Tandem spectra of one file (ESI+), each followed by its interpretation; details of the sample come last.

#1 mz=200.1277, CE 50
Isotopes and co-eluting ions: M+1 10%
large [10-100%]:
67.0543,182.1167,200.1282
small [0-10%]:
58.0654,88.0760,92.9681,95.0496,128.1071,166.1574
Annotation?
Ion C10H18NO3+, likely [M+H]+ of C10H17NO3; structure open. Estimated probability 0.87. RT 5.5 min.
Annotated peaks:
- 58.0654 C3H8N+
- 67.0543 C5H7+
- 88.0760 C4H10NO+
- 95.0496 C6H7O+
- 128.1071 C7H14NO+
- 182.1167 C10H16NO2+
- 200.1282 C10H18NO3+ (precursor)
Ranked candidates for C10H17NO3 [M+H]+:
- 2-(3-hydroxypyrrolidin-1-yl)cyclopentane-1-carboxylic acid, O=C(O)C1CCCC1N1CCC(O)C1, p=22%
- 2-morpholin-4-ylcyclopentane-1-carboxylic acid, O=C(O)C1CCCC1N1CCOCC1, p=7%
- none of these, p=71%

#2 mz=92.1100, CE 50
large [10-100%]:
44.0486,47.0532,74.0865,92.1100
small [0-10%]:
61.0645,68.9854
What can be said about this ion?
Precursor loses C2H7N to 47.0532. RT 5.5 min.

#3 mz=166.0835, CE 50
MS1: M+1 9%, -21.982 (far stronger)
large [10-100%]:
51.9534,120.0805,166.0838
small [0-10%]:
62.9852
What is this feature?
Ion formula C7H13NNaO2+; adduct and structure open. Another ion of the same compound would help confirm this. RT 5.5 min.

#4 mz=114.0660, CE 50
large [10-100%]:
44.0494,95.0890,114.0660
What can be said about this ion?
Ion C4H8N3O+, likely [M+H]+ of C4H7N3O; structure open. This scan alone may not settle the call. Estimated probability 0.73. RT 5.5 min.
Annotated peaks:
- 44.0494 C2H6N+
- 114.0660 C4H8N3O+ (precursor)
Ranked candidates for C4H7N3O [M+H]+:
- Creatinine, CN1CC(=O)NC1=N, p=32%
- none of these, p=68%

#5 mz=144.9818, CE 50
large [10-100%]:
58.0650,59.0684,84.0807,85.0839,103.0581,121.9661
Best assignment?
Likely inorganic or metal-containing ion. This scan alone may not settle the call. Estimated probability 0.78. The spectrum may be mixed. RT 5.5 min.

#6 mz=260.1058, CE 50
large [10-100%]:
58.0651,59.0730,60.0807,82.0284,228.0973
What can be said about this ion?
Ion formula probably C10H18N3O3S+. This scan alone may not settle the call. Estimated probability 0.80. The spectrum may be mixed. RT 5.5 min.
Annotated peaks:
- 58.0651 C3H8N+
- 60.0807 C3H10N+
- 82.0284 C4H4NO+

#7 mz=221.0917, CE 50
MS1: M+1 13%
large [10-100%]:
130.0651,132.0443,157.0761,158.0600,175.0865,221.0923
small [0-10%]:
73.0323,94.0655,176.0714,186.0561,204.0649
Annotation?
[M+H]+ of C11H12N2O3; best candidate, uncertain: Oxindolylalanine, NC(CC1C(=O)Nc2ccccc21)C(=O)O. Estimated probability 0.64. RT 5.5 min.
Annotated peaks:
- 130.0651 C9H8N+
- 132.0443 C8H6NO+
- 157.0761 C10H9N2+
- 158.0600 C10H8NO+
- 175.0865 C10H11N2O+
- 221.0923 C11H13N2O3+ (precursor)
Ranked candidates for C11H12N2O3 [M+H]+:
- Oxindolylalanine, NC(CC1C(=O)Nc2ccccc21)C(=O)O, p=64%
- O=C(O)C1CC2c3ccccc3NOC2N1, p=4%
- 2-(3-amino-2-oxo-3,4-dihydro-1H-quinolin-4-yl)acetic acid, NC1C(=O)Nc2ccccc2C1CC(=O)O, p=4%
- O=C(O)C1CC2(O)c3ccccc3NC2N1, p=3%
- none of these, p=25%

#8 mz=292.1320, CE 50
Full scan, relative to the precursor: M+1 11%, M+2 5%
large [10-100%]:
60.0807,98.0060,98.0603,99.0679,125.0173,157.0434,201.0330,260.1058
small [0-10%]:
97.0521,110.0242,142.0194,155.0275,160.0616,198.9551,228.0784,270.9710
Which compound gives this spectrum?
Precursor loses CH4O to 260.1058. Ranked ion formulas (unconfirmed): C11H22N3O4S+, score 0.19; C19H18NO2+, score 0.11. RT 5.5 min.

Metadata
Sample origin: Homo sapiens (uninfected)
MS platform: Thermo Orbitrap Exploris 240
This injection: dose: 41 µM; material: red blood cells; time: 8 h; health: uninfected; chromatography: HILIC; Atlantis Premier BEH Z-HILIC (100 x 2.1mm, 1.7um)
Project: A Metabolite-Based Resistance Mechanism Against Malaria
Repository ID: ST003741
